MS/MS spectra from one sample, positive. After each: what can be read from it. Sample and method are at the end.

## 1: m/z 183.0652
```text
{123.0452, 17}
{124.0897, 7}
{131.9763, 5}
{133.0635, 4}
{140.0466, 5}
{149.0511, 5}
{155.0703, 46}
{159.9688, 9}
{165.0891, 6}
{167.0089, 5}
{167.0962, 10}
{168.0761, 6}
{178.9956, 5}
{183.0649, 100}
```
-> Ion C9H11O4+, likely [M+H]+ of C9H10O4; structure open. tR 2.5 min.

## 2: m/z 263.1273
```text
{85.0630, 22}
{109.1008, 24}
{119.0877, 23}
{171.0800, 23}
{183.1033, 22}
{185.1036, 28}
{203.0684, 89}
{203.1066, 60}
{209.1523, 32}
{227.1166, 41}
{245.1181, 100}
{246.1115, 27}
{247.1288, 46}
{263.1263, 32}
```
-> The ion is C15H19O4+. Some main peaks are unassigned, so the spectrum may be mixed. tR 2.5 min.

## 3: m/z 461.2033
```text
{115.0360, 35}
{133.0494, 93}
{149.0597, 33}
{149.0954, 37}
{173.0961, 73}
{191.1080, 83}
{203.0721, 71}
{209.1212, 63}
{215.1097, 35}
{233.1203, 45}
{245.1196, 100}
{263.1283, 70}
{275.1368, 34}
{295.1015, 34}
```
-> Tentative composition C21H33O11+. tR 2.5 min.

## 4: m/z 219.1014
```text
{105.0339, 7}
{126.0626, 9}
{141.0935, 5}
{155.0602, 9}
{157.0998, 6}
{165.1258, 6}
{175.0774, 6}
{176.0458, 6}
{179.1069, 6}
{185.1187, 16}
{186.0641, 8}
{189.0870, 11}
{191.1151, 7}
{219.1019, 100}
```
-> Tentative composition C13H15O3+. This scan alone may not settle the call. tR 2.6 min.

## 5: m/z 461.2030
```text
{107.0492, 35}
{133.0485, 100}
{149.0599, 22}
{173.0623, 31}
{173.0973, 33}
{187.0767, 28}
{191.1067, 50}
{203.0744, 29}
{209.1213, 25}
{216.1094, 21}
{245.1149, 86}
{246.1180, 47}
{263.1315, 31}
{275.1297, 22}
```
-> The ion is C21H33O11+. This scan alone may not settle the call. tR 2.4 min.

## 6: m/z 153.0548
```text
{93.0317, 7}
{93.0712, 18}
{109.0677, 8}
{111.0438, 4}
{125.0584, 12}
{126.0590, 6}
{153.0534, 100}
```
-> The ion is C8H9O3+. This scan alone may not settle the call. tR 2.4 min.

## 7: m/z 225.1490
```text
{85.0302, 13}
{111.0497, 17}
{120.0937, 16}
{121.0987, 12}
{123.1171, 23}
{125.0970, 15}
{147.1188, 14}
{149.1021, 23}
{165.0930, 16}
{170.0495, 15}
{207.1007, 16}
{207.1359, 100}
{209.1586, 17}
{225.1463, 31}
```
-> Tentative composition C13H21O3+. tR 2.6 min.

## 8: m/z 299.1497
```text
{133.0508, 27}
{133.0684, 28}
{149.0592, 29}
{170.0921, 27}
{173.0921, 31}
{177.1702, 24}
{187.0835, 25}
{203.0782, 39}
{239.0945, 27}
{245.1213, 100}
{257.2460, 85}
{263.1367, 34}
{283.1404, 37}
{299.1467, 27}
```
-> Tentative composition C15H23O6+. This scan alone may not settle the call. Some main peaks are unassigned, so the spectrum may be mixed. tR 2.4 min.

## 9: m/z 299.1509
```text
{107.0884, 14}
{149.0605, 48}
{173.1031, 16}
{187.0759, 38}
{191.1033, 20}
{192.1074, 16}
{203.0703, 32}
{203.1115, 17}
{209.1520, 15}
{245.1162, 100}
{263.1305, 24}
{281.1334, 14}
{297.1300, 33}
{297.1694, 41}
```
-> Tentative composition C15H23O6+. This scan alone may not settle the call. tR 2.4 min.

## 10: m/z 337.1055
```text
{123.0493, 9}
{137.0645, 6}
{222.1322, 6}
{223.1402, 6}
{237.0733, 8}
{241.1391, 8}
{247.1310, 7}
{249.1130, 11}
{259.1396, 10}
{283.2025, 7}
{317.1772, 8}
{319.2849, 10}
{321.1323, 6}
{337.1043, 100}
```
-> Tentative composition C18H18NaO5+. Another ion of the same compound would help confirm this. tR 2.6 min.

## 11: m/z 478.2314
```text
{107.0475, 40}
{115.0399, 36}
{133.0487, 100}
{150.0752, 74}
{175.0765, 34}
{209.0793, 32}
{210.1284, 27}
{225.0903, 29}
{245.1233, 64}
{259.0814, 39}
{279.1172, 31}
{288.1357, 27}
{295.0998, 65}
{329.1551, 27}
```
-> The ion is C21H36NO11+. This scan alone may not settle the call. tR 2.4 min.

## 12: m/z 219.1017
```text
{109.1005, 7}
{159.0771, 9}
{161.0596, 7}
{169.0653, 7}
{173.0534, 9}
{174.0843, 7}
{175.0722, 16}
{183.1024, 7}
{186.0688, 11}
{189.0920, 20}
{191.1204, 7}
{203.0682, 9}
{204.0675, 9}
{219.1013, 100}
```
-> Tentative composition C13H15O3+. tR 2.6 min.

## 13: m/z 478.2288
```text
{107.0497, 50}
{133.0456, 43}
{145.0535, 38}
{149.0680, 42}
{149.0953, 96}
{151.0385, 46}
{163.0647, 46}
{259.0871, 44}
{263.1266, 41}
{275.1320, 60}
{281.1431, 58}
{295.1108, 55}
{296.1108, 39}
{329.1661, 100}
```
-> Tentative composition C21H36NO11+. tR 2.5 min.

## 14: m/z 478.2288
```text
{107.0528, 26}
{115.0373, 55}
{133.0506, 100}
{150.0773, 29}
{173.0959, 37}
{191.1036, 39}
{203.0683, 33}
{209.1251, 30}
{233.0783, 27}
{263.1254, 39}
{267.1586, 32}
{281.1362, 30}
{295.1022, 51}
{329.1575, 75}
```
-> Tentative composition C21H36NO11+. tR 2.5 min.

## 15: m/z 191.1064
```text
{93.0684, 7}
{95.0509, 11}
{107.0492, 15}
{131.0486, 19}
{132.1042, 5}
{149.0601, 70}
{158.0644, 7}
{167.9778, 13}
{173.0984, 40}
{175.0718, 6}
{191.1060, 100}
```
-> The ion is C12H15O2+. This scan alone may not settle the call. tR 2.5 min.

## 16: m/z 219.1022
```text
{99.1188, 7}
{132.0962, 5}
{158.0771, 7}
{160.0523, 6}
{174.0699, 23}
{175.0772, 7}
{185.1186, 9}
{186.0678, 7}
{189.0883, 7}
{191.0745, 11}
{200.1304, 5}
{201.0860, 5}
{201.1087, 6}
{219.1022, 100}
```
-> The ion is C13H15O3+. This scan alone may not settle the call. tR 2.6 min.

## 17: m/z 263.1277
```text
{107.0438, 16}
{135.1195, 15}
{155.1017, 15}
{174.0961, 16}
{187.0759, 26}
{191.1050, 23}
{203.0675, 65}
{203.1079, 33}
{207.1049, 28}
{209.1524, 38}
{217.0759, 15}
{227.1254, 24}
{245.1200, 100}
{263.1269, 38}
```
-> The ion is C15H19O4+. Some main peaks are unassigned, so the spectrum may be mixed. tR 2.5 min.

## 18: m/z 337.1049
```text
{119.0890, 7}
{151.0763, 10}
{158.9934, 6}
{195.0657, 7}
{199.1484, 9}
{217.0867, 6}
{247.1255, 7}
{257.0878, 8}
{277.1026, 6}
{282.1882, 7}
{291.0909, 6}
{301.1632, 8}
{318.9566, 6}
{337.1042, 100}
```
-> The ion is C18H18NaO5+. Another ion of the same compound would help confirm this. tR 2.6 min.

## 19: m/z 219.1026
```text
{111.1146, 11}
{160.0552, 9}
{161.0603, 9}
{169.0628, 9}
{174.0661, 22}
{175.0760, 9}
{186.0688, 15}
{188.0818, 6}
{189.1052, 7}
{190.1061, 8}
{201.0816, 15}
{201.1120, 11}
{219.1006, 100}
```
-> The ion is C13H15O3+. This scan alone may not settle the call. tR 2.6 min.

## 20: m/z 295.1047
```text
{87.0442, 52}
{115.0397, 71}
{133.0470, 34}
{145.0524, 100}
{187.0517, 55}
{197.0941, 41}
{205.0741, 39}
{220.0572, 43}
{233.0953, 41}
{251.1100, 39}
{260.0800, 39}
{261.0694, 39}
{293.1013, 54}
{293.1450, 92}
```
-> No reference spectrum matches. No formula scored well. Fragments with one fitting formula: 87.0442 C4H7O2+. tR 2.5 min.

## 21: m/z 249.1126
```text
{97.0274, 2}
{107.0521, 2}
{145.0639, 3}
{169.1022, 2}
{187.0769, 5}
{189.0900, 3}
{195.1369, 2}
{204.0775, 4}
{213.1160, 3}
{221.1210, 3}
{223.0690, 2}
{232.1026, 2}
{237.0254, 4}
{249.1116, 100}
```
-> Tentative composition C14H17O4+. tR 2.5 min.

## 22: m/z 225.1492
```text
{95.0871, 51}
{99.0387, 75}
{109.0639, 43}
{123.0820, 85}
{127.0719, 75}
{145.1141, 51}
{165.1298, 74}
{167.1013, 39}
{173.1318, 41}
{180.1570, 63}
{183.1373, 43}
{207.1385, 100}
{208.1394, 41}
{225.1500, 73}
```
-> Tentative composition C13H21O3+. tR 2.6 min.

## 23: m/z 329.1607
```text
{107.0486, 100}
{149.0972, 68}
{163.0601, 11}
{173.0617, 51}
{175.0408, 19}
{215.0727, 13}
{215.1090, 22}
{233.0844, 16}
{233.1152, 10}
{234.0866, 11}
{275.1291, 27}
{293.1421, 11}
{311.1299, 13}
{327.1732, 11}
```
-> Tentative composition C16H25O7+. This scan alone may not settle the call. tR 2.5 min.

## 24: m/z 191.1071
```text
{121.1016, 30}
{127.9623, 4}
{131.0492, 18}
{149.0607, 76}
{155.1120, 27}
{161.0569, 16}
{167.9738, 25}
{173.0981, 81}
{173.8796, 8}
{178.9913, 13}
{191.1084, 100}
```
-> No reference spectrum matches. No formula scored well. Precursor loses C3H6 to 149.0607. Fragments with one fitting formula: 121.1016 C9H13+. tR 2.5 min.

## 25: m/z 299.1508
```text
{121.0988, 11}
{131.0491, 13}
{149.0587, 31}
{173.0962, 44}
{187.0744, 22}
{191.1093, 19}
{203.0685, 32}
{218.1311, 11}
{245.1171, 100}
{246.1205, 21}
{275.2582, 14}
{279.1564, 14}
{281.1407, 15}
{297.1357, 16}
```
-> Tentative composition C15H23O6+. This scan alone may not settle the call. tR 2.4 min.

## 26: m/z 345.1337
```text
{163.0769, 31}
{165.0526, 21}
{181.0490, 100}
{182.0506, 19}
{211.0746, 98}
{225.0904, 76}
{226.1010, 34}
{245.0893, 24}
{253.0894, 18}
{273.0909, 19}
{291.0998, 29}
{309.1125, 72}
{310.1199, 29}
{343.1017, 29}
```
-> Tentative composition C19H21O6+. tR 2.6 min.

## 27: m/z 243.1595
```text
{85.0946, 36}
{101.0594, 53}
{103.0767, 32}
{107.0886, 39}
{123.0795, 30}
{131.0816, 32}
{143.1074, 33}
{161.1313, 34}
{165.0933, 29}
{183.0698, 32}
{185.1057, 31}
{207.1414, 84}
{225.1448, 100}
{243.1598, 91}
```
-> Tentative composition C13H23O4+. Some main peaks are unassigned, so the spectrum may be mixed. tR 2.5 min.

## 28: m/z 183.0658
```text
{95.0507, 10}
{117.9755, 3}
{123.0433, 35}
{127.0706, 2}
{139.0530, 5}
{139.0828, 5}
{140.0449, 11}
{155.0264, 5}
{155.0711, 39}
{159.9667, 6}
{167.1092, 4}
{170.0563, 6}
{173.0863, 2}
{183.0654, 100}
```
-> Tentatively Syringaldehyde, COc1cc(C=O)cc(OC)c1O or a related isomer (C9H10O4, [M+H]+). Likely class: Phenols. This scan alone may not settle the call. tR 2.6 min.
Candidates for C9H10O4 [M+H]+, with the chance of each: Syringaldehyde, COc1cc(C=O)cc(OC)c1O 0.23; COC1=C(OC)C2OC2(C=O)C=C1 0.06; none of these 0.71

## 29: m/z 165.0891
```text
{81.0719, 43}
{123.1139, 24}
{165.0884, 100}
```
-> Tentative composition C8H14NaO2+. Another ion of the same compound would help confirm this. tR 2.6 min.

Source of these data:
Mass spectrometer: maXis
Study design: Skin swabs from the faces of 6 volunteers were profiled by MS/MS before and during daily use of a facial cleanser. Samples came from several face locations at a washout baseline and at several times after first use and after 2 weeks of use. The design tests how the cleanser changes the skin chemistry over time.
Sample metadata: run type: blank
Project: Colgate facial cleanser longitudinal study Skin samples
